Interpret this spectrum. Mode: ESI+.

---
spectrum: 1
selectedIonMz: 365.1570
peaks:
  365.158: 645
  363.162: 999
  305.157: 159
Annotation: Best ion formula, uncertain: C14H30KO8+. Another ion of the same compound would help confirm this. Much of the strong signal is not assigned to this ion. tR 0.5 min.

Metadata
Species: Homo sapiens
Instrument: maXis
Run details: extract: 90% ethanol; material: feces (swab extract)
Study: AMG 500 09202016
